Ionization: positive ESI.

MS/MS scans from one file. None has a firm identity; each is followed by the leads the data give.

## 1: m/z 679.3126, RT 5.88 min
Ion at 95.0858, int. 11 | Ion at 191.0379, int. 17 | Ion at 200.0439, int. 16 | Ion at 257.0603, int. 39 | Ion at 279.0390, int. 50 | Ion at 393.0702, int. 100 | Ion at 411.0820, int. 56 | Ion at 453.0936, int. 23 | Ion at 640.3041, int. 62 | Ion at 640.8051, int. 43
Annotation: By mass alone: 95.0858 C7H11+.

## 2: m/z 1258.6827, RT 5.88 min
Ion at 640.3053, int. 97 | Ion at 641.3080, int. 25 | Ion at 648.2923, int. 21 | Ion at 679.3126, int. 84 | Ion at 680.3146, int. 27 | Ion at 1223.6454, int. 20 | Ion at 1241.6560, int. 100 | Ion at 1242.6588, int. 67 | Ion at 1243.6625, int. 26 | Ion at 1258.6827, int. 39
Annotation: Neutral losses: NH3 to 1241.6560, H2O + NH3 to 1223.6454.

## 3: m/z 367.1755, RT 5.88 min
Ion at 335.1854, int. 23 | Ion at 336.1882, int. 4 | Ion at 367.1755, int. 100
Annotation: Ion formula C19H27O7+; adduct and structure open. A better scan would help confirm this.

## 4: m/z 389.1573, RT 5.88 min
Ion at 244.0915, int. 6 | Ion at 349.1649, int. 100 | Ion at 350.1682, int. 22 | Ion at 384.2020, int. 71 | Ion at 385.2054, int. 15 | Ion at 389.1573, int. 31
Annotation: Best ion formula, uncertain: C19H26NaO7+. A better scan would help confirm this.

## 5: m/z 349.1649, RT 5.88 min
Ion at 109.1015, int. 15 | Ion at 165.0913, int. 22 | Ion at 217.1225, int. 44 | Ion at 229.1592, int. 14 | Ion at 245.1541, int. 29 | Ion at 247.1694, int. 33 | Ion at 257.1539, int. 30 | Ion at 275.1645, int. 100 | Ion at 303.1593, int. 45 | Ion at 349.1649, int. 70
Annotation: Likely formula C19H24O6 ([M+H]+, ion C19H25O6+). Confidence 0.85.
Peak formulas, by exact mass: 109.1015 = C8H13+; 165.0913 = C10H13O2+ loss of C9H12O4; 217.1225 = C14H17O2+ loss of C5H8O4; 229.1592 = C16H21O+ loss of C3H4O5; 245.1541 = C16H21O2+ loss of C3H4O4; 247.1694 = C16H23O2+ loss of C3H2O4; 257.1539 = C17H21O2+ loss of C2H4O4; 275.1645 = C17H23O3+ loss of C2H2O3; 303.1593 = C18H23O4+ loss of CH2O2; 349.1649 = C19H25O6+ (precursor)

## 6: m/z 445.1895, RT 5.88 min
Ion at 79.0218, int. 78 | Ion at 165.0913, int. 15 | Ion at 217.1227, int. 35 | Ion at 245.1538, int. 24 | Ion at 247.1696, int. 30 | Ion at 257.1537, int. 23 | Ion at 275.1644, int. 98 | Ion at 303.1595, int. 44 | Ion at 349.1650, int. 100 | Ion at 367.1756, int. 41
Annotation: By mass alone: 165.0913 C10H13O2+.

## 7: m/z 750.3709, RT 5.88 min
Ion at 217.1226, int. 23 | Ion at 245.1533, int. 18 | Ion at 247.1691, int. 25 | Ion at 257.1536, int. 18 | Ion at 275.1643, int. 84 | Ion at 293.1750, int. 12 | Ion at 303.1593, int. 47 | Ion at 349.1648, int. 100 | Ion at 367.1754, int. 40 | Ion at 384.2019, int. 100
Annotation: Ranked ion formulas (unconfirmed): C38H56NO14+, score 0.17.

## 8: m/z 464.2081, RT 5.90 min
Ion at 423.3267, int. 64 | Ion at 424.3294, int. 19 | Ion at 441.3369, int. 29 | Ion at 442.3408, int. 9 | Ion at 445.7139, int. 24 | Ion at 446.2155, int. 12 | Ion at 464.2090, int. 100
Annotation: Ion formula C27H30NO6+; adduct and structure open. Possibly formed in the source. Much of the strong signal is not assigned to this ion.

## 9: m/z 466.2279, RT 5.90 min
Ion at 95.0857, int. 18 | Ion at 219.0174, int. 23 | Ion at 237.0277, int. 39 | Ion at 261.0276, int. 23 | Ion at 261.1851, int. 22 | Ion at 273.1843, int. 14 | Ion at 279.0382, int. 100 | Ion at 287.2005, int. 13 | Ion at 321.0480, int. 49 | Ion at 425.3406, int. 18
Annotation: Best ion formula, uncertain: C20H36NO11+. Possibly formed in the source. Much of the strong signal is not assigned to this ion.

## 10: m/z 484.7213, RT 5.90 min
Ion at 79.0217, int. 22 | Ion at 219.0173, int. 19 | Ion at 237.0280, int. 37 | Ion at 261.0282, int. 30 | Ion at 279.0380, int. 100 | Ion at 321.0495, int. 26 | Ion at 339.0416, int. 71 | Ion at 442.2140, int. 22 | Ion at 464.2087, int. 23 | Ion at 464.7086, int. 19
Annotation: No confident match or formula.

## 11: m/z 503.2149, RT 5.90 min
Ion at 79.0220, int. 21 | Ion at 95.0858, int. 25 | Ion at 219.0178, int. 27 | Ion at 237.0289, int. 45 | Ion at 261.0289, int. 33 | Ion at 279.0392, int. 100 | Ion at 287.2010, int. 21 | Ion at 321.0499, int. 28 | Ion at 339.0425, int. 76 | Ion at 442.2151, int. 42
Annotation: By mass alone: 95.0858 C7H11+.

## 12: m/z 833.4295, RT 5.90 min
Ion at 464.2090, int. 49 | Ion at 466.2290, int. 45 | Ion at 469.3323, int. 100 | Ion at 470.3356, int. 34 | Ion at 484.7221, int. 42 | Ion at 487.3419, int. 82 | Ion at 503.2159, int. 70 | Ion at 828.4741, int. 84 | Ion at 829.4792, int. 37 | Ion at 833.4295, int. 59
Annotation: Best ion formula, uncertain: C42H66NaO15+.

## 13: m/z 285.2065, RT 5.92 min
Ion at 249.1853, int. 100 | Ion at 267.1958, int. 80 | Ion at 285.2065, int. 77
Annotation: Best ion formula, uncertain: C16H29O4+. This ion alone may not settle the call. Confidence 0.83.
Peak formulas, by exact mass: 249.1853 = C16H25O2+ loss of 2 H2O; 267.1958 = C16H27O3+ loss of H2O; 285.2065 = C16H29O4+ (precursor)

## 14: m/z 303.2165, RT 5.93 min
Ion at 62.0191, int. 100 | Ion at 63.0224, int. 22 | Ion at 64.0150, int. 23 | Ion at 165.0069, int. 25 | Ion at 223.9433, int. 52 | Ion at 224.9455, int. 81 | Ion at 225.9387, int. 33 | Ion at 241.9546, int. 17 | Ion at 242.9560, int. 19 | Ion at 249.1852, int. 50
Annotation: Best ion formula, uncertain: C16H31O5+. Much of the strong signal is not assigned to this ion.

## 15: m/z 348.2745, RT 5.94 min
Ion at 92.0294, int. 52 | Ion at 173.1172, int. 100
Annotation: Best ion formula, uncertain: C18H38NO5+. Confidence 0.54.
Peak formulas, by exact mass: 173.1172 = C9H17O3+ loss of C9H21NO2
